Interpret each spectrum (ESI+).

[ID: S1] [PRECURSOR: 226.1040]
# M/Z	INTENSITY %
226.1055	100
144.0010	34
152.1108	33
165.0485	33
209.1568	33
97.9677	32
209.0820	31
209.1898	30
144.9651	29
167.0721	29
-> Composition C9H17NNaO4+; not identified further. Another ion of the same compound would help confirm this. Much of the strong signal is not assigned to this ion. tR 2.7 min.

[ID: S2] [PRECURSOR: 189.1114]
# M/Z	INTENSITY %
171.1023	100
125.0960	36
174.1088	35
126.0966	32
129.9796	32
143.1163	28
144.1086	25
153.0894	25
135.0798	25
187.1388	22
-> Ion C9H17O4+, likely [M+H]+ of C9H16O4; structure open. tR 3.2 min.

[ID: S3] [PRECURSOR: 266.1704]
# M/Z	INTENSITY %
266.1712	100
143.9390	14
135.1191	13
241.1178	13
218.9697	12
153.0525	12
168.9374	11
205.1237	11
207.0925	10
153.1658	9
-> Tentative composition C13H25NNaO3+. Another ion of the same compound would help confirm this. tR 4.2 min.

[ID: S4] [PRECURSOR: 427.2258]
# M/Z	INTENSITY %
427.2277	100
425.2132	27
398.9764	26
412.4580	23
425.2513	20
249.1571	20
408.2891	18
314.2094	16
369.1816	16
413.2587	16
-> Tentative composition C21H34F2NaO5+. Another ion of the same compound would help confirm this. Much of the strong signal is not assigned to this ion. tR 4.3 min.

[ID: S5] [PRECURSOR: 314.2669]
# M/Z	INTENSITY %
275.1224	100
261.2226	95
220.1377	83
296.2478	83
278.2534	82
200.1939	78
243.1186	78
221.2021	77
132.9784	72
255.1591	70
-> Tentative composition C18H36NO3+. A better scan would help confirm this. Much of the strong signal is not assigned to this ion. tR 4.9 min.

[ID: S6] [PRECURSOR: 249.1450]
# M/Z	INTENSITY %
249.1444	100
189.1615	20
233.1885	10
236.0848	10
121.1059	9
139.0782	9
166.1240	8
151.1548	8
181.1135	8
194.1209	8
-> Tentative composition C13H22NaO3+. Another ion of the same compound would help confirm this. tR 5.3 min.

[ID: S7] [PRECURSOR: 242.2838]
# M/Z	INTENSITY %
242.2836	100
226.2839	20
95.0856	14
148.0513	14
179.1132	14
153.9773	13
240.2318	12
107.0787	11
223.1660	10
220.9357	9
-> Tentative composition C16H36N+. tR 5.5 min.

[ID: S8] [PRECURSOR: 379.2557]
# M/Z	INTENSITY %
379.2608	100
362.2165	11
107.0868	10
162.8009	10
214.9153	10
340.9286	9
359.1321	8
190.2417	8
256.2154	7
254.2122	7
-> Tentative composition C19H36N2NaO4+. Another ion of the same compound would help confirm this. tR 5.7 min.

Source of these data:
Organism: Homo sapiens
MS platform: maXis
Preparation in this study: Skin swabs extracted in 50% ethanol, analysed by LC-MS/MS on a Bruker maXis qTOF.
Material: facial skin swab
Time: day 9
Study: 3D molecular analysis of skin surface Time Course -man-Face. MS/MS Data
